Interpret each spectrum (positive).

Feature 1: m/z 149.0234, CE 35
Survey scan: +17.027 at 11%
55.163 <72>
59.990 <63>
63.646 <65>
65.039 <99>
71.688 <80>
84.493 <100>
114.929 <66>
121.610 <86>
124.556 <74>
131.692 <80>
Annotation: The ion is C8H5O3+. Possibly formed in the source. Some main peaks are unassigned, so the spectrum may be mixed. RT 8.1 min.

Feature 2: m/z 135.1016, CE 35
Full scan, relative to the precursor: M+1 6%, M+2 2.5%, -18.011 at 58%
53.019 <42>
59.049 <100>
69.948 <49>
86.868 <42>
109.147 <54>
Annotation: C6H15O3+; most likely C6H14O3 as [M+H]+. No structure assigned. Some main peaks are unassigned, so the spectrum may be mixed. RT 8.1 min.

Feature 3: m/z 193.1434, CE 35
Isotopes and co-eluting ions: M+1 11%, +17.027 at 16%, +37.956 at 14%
59.050 <100> <C3H7O+>
Annotation: C9H21O4+; most likely C9H20O4 as [M+H]+. No structure assigned. A better scan would help confirm this. RT 8.1 min.
Ranked candidates for C9H20O4 [M+H]+: 2-[2-(2-hydroxypropoxy)propoxy]propan-1-ol, CC(O)COC(C)COC(C)CO, p=0.13; 3-[3-(3-hydroxypropoxy)propoxy]propan-1-ol, OCCCOCCCOCCCO, p=0.09; 1-[2-(2-hydroxypropoxy)propoxy]propan-2-ol, CC(O)COCC(C)OCC(C)O, p=0.03; not listed, p=0.75

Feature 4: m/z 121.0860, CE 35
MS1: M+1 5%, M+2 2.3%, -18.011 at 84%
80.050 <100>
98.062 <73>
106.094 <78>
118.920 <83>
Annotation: C5H13O3+; most likely C5H12O3 as [M+H]+. No structure assigned. Some main peaks are unassigned, so the spectrum may be mixed. RT 8.1 min.

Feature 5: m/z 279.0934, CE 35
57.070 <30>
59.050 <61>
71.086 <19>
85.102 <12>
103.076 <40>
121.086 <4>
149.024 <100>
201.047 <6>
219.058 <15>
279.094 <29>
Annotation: Best ion formula, uncertain: C18H16OP+. Some main peaks are unassigned, so the spectrum may be mixed. The spectrum may be mixed. RT 8.1 min.

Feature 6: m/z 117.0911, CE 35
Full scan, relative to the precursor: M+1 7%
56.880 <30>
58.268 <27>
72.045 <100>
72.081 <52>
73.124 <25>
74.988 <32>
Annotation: C6H13O2+; most likely C6H12O2 as [M+H]+. No structure assigned. Some main peaks are unassigned, so the spectrum may be mixed. RT 8.1 min.

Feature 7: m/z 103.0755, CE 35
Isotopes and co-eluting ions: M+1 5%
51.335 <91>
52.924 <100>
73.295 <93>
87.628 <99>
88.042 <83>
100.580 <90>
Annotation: The ion is C5H11O2+. A better scan would help confirm this. Some main peaks are unassigned, so the spectrum may be mixed. RT 8.1 min.

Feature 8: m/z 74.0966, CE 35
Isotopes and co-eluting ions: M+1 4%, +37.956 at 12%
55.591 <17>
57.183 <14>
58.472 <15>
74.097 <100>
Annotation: Best ion formula, uncertain: C4H12N+. A better scan would help confirm this. RT 8.2 min.

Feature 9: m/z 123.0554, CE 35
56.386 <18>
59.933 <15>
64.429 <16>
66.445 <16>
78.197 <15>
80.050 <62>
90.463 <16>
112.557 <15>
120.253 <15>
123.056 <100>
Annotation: The ion is C6H7N2O+. A better scan would help confirm this. RT 8.2 min.

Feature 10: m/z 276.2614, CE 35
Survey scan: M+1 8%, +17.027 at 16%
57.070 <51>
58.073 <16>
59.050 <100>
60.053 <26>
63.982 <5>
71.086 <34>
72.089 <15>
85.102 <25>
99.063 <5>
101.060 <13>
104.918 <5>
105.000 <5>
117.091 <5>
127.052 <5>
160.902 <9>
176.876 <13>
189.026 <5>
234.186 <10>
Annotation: C16H35O3+; most likely C16H34O3 as [M+H]+. No structure assigned. The selected precursor is its M+1 isotope peak. RT 8.2 min.

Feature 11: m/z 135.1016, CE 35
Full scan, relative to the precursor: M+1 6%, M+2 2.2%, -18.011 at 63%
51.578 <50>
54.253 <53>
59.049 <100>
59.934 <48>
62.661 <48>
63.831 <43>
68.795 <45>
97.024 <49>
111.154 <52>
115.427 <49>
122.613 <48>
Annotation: C6H15O3+; most likely C6H14O3 as [M+H]+. No structure assigned. Some main peaks are unassigned, so the spectrum may be mixed. RT 8.2 min.

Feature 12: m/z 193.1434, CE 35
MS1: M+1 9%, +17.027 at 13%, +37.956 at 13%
57.034 <5> <C3H5O+>
59.050 <100> <C3H7O+>
173.534 <4>
Annotation: The ion is C9H21O4+. RT 8.2 min.
Ranked candidates for C9H20O4 [M+H]+: 2-[2-(2-hydroxypropoxy)propoxy]propan-1-ol, CC(O)COC(C)COC(C)CO, p=0.30; 3-[3-(3-hydroxypropoxy)propoxy]propan-1-ol, OCCCOCCCOCCCO, p=0.11; CC(CO)OCCCOCCCO (in silico), p=0.03; not listed, p=0.56

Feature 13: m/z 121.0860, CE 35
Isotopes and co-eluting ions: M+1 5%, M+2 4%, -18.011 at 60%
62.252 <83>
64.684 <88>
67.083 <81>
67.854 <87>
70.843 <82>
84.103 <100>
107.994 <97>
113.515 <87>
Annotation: C5H13O3+; most likely C5H12O3 as [M+H]+. No structure assigned. Some main peaks are unassigned, so the spectrum may be mixed. RT 8.2 min.

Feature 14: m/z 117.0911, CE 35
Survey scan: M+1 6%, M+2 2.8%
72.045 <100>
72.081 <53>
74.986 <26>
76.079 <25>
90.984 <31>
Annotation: C6H13O2+; most likely C6H12O2 as [M+H]+. No structure assigned. Some main peaks are unassigned, so the spectrum may be mixed. RT 8.2 min.

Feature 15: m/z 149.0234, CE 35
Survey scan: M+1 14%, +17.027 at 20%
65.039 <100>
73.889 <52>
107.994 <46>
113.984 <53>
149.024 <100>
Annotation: The ion is C8H5O3+. Possibly formed in the source. RT 8.2 min.

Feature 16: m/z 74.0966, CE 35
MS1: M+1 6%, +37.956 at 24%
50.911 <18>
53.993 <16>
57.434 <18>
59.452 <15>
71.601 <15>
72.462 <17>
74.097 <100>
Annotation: The ion is C4H12N+. A better scan would help confirm this. RT 8.2 min.

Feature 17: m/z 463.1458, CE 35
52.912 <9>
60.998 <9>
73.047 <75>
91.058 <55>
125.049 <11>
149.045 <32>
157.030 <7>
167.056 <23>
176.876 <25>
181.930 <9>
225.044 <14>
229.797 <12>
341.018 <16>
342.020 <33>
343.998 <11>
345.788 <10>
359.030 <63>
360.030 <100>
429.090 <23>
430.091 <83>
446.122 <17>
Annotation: Likely siloxane background ion. RT 8.3 min.

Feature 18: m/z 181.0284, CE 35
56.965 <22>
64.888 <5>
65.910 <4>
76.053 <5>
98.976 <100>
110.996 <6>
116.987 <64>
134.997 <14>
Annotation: Likely inorganic or metal-containing ion. RT 8.3 min.

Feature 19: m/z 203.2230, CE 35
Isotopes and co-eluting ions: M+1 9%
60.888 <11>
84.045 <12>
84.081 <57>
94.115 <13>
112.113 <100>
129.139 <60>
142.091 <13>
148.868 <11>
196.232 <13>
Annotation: The ion is C10H27N4+. Some main peaks are unassigned, so the spectrum may be mixed. RT 8.3 min.

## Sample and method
Species: Vibrio cholerae
Mass spectrometer: Thermo Fusion Orbitrap
Study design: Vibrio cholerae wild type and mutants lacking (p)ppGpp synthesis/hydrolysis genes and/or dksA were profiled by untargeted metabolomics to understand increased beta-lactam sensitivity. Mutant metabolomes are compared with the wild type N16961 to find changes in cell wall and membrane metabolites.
Strain: N16961 background
Material: bacterial cells
Method: hilic pos
Run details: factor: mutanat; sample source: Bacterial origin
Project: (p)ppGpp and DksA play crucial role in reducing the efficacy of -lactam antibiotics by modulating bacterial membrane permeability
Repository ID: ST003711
